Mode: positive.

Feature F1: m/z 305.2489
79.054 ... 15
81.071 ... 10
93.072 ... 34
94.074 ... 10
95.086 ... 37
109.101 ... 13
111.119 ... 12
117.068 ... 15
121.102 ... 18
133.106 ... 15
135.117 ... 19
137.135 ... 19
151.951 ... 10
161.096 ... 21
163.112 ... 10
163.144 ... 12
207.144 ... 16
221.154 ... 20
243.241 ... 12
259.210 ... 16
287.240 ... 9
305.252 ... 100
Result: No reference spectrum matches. No formula scored well. Low-mass fragments fit 135.117 C10H15+, 121.102 C9H13+, 95.086 C7H11+, 79.054 C6H7+. Elutes at 6.8 min.

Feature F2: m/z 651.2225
80.949 ... 8
81.033 ... 12
81.069 ... 7
107.072 ... 7
167.105 ... 8 <C8H16NaO2+>
179.104 ... 8
201.154 ... 8
270.074 ... 7
277.222 ... 7
281.138 ... 8 <C13H22NaO5+>
307.298 ... 7
337.106 ... 100 <C18H18NaO5+>
338.047 ... 8
338.111 ... 35
339.134 ... 7
380.177 ... 8
418.260 ... 8
424.893 ... 7
474.286 ... 9
543.406 ... 8
647.469 ... 7
649.425 ... 18
Result: Tentative composition C36H36NaO10+. (p = 0.59). Elutes at 6.8 min.

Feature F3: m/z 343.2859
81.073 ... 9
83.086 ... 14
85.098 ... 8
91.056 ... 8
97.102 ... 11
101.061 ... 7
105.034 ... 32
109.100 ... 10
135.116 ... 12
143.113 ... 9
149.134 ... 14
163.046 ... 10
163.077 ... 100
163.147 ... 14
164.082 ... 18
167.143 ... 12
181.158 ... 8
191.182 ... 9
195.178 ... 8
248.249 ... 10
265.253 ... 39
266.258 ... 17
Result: The ion is C20H39O4+. Elutes at 6.8 min.

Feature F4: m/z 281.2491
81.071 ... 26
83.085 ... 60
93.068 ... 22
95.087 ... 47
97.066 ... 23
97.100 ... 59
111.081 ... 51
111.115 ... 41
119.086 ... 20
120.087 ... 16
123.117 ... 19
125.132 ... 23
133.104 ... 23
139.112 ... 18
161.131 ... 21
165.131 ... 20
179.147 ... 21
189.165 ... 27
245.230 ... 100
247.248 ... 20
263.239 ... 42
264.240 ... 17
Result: The ion is C18H33O2+. This scan alone may not settle the call. Elutes at 6.8 min.

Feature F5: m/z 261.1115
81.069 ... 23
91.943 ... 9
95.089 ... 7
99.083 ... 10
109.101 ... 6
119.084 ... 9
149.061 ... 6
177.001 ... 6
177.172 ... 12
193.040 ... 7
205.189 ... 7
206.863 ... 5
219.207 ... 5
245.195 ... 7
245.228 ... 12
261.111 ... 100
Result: Tentative composition C13H18NaO4+. This scan alone may not settle the call. Elutes at 6.8 min.

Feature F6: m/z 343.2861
81.070 ... 19 <C6H9+>
83.086 ... 8 <C6H11+>
95.081 ... 10
97.065 ... 27 <C6H9O+>
105.034 ... 79 <C7H5O+>
107.090 ... 12
113.126 ... 7
126.972 ... 7
135.119 ... 9
149.132 ... 11 <C11H17+>
150.141 ... 8
163.077 ... 100
163.149 ... 8 <C12H19+>
167.140 ... 7
172.144 ... 8
175.025 ... 8
187.004 ... 7
213.114 ... 8
243.170 ... 8
249.154 ... 8
253.105 ... 8
283.272 ... 9
Result: Tentative composition C20H39O4+. (p = 0.83). Elutes at 6.8 min.

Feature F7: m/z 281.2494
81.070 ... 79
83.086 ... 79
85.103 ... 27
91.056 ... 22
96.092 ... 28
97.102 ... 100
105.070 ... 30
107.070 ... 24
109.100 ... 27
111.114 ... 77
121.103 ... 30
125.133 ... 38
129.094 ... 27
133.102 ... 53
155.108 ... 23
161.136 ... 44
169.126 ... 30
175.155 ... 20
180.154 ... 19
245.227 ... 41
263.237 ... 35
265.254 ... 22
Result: The ion is C18H33O2+. Elutes at 6.9 min.

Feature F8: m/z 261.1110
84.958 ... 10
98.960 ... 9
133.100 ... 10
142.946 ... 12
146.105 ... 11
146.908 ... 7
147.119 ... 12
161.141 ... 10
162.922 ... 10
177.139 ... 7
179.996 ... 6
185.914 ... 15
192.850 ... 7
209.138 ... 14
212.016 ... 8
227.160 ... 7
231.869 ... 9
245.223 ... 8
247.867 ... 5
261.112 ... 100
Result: Tentative composition C13H18NaO4+. This scan alone may not settle the call. Elutes at 6.9 min.

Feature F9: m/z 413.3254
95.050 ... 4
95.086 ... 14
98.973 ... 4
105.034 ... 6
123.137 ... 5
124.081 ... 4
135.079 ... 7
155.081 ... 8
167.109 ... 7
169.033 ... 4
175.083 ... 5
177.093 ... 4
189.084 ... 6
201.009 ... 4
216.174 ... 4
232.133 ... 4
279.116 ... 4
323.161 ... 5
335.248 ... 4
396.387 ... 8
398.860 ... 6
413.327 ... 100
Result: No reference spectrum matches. No formula scored well. Low-mass fragments fit 95.086 C7H11+, 95.050 C6H7O+. Elutes at 6.9 min.

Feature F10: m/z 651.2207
105.067 ... 4
115.076 ... 8 <C6H11O2+>
121.104 ... 7
158.065 ... 4
166.131 ... 10
176.025 ... 4
188.987 ... 5
239.244 ... 6
254.097 ... 4
295.159 ... 5
300.991 ... 4
305.261 ... 4
336.730 ... 4
337.110 ... 100
337.155 ... 5
338.111 ... 32
369.182 ... 4
491.318 ... 6
495.318 ... 4
520.020 ... 4
593.303 ... 5
630.485 ... 4
Result: Tentative composition C36H36NaO10+. This scan alone may not settle the call. (p = 0.78). Elutes at 6.9 min.

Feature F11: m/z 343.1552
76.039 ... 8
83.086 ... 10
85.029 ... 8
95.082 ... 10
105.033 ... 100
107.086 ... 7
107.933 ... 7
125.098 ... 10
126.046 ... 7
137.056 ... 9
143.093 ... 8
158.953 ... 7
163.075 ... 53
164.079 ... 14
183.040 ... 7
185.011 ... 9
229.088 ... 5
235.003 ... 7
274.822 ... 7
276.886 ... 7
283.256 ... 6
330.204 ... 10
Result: The ion is C20H23O5+. Elutes at 6.9 min.

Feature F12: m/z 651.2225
111.046 ... 5
112.007 ... 4
137.108 ... 4
160.125 ... 4
169.052 ... 4
173.016 ... 4
175.115 ... 4
205.114 ... 4
221.906 ... 4
278.219 ... 4
337.106 ... 100 <C18H18NaO5+>
337.218 ... 5 <C23H29O2+>
338.112 ... 28
341.142 ... 4
422.315 ... 4
519.661 ... 5
621.415 ... 4
647.429 ... 5
648.437 ... 13
649.343 ... 4
649.388 ... 4
649.466 ... 7
Result: Tentative composition C36H36NaO10+. (p = 0.62). Elutes at 7.0 min.

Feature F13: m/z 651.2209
79.065 ... 4
109.104 ... 6
117.069 ... 4
117.092 ... 13 <C6H13O2+>
123.080 ... 6 <C8H11O+>
123.115 ... 4
133.933 ... 4
146.072 ... 4
175.141 ... 5
181.153 ... 4
186.097 ... 5
225.149 ... 5 <C13H21O3+>
246.051 ... 5
337.107 ... 100
338.105 ... 14
338.828 ... 5
345.150 ... 4
362.270 ... 4
602.557 ... 6
635.374 ... 4
647.469 ... 5
648.464 ... 7
Result: Tentative composition C36H36NaO10+. This scan alone may not settle the call. (p = 0.77). Elutes at 7.0 min.

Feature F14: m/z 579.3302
134.984 ... 38 <C3H4O4P+>
145.005 ... 48 <C5H6O3P+>
152.996 ... 29 <C3H6O5P+>
162.981 ... 27
170.985 ... 22 <C6H4O4P+>
180.992 ... 80
188.996 ... 45 <C6H6O5P+>
191.011 ... 19 <C6H8O5P+>
199.000 ... 12
207.007 ... 14 <C6H8O6P+>
216.991 ... 29 <C7H6O6P+>
219.005 ... 14
235.001 ... 98 <C7H8O7P+>
237.053 ... 25 <C8H14O6P+>
244.987 ... 40 <C8H6O7P+>
262.996 ... 100 <C8H8O8P+>
293.116 ... 21 <C12H22O6P+>
319.060 ... 45
320.066 ... 12 <C12H17O8P+•>
375.119 ... 41
393.137 ... 25
449.196 ... 62 <C20H34O9P+>
Result: Tentative composition C28H52O10P+. (p = 0.67). Elutes at 7.0 min.

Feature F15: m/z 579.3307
134.986 ... 16
145.005 ... 24 <C5H6O3P+>
152.995 ... 22 <C3H6O5P+>
162.981 ... 14
170.985 ... 12 <C6H4O4P+>
180.991 ... 55 <C4H6O6P+>
188.996 ... 16 <C6H6O5P+>
199.002 ... 12 <C4H8O7P+>
207.006 ... 10 <C6H8O6P+>
216.992 ... 22
235.002 ... 43 <C7H8O7P+>
237.052 ... 26
244.985 ... 15 <C8H6O7P+>
262.997 ... 100 <C8H8O8P+>
264.000 ... 13
293.117 ... 18 <C12H22O6P+>
319.059 ... 45
375.122 ... 26
393.134 ... 22 <C16H26O9P+>
449.195 ... 56 <C20H34O9P+>
450.199 ... 11
523.270 ... 9 <C24H44O10P+ (loss of C4H8)>
Result: Tentative composition C28H52O10P+. (p = 0.67). Elutes at 7.0 min.

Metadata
Organism or sample type: Homo sapiens
Instrument: maXis
Cesarean delivery: No
Treatment: antibiotic use: Never
Clinical group: rotavirus vaccine non-responder
Material: stool
Extract: 90% ethanol
Data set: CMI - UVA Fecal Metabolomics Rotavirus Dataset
